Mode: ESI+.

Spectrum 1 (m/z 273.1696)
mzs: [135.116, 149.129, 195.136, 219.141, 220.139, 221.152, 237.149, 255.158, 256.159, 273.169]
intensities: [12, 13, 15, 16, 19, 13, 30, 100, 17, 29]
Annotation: Ion formula probably C14H25O5+. Retention time: 3.4 min.
Peak formulas, by exact mass: 135.116 = C10H15+; 237.149 = C14H21O3+ (loss of 2 H2O); 255.158 = C14H23O4+ (loss of H2O); 273.169 = C14H25O5+ (precursor)

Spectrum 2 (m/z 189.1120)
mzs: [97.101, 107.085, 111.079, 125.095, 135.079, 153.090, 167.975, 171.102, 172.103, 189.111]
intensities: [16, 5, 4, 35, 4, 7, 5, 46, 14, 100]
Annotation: [M+H]+ of C9H16O4; a weak lead is Azelaic acid, O=C(O)CCCCCCCC(=O)O or something close to it. Retention time: 3.3 min.
Structure candidates for C9H16O4 [M+H]+, most likely first: Azelaic acid, O=C(O)CCCCCCCC(=O)O: 0.34; none of these: 0.66
Peak formulas, by exact mass: 97.101 = C7H13+ (loss of C2H4O4); 107.085 = C8H11+ (loss of CH6O4); 125.095 = C8H13O+ (loss of CH2O2 + H2O); 153.090 = C9H13O2+ (loss of 2 H2O); 171.102 = C9H15O3+ (loss of H2O); 189.111 = C9H17O4+ (precursor)

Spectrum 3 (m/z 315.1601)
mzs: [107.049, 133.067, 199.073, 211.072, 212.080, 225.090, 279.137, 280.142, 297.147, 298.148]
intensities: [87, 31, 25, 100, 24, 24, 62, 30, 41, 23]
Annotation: Likely formula C19H22O4 ([M+H]+, ion C19H23O4+). Some main peaks are unassigned, so the spectrum may be mixed. Retention time: 3.5 min.

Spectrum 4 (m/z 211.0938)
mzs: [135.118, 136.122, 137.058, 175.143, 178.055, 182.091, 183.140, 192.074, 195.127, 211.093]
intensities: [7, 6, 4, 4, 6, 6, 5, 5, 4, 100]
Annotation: Ion formula probably C9H16NaO4+. This scan alone may not settle the call. Retention time: 3.4 min.

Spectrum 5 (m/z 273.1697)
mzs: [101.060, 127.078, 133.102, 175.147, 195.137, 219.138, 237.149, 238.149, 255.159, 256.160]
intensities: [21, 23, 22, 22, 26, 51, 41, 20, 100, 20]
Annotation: Ion formula probably C14H25O5+. Retention time: 3.4 min.

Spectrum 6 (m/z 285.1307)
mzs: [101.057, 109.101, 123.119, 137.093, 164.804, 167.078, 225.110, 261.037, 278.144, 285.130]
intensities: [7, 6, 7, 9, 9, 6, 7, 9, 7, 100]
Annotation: Ion formula C12H22NaO6+; adduct and structure open. This ion alone may not settle the call. Retention time: 3.3 min.

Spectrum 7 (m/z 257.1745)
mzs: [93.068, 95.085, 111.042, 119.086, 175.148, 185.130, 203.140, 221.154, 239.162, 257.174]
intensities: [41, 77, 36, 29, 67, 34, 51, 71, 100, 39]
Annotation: Ion formula probably C14H25O4+. This ion alone may not settle the call. Retention time: 3.5 min.

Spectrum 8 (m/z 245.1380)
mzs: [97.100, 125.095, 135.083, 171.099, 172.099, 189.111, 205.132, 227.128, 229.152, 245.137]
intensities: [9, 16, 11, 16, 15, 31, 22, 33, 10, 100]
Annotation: Ion formula C12H21O5+; adduct and structure open. Retention time: 3.3 min.

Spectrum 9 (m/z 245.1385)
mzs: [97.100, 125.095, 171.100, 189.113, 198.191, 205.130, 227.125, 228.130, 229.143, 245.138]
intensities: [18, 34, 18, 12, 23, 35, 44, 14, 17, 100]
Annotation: Ion formula probably C12H21O5+. Retention time: 3.4 min.

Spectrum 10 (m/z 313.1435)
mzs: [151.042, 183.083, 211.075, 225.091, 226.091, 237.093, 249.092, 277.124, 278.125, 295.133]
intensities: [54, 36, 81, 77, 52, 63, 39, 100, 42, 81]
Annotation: Likely formula C19H20O4 ([M+H]+, ion C19H21O4+). Retention time: 3.3 min.

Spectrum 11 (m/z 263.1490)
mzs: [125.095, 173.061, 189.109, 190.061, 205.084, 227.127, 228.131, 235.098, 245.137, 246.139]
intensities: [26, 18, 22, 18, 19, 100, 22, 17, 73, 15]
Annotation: Likely formula C12H22O6 ([M+H]+, ion C12H23O6+). Retention time: 3.4 min.

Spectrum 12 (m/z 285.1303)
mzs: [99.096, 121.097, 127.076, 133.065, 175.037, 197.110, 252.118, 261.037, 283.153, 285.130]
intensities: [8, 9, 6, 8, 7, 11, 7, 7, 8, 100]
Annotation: Ion formula C12H22NaO6+; adduct and structure open. This ion alone may not settle the call. Retention time: 3.4 min.

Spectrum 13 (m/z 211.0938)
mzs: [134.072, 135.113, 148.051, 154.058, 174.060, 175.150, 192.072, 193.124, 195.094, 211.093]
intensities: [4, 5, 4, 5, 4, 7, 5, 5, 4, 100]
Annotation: Ion formula probably C9H16NaO4+. This scan alone may not settle the call. Retention time: 3.4 min.

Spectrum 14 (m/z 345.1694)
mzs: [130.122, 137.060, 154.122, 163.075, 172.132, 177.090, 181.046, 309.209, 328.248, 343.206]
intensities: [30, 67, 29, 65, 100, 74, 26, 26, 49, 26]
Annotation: Likely formula C20H24O5 ([M+H]+, ion C20H25O5+). Some main peaks are unassigned, so the spectrum may be mixed. Retention time: 3.4 min.

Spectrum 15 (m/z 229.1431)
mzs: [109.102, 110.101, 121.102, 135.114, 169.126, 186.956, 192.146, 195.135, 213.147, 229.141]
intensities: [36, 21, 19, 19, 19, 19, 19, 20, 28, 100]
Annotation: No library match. No formula scored well. Retention time: 3.5 min.

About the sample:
Listed for the study as a whole: Homo sapiens, environmental samples
Acquired on: maXis
Preparation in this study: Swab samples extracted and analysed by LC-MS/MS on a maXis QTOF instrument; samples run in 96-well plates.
Material: house floor surface
Data set: Amazon skin and environmental samples
Keywords: Amazon, skin, environment
Accession: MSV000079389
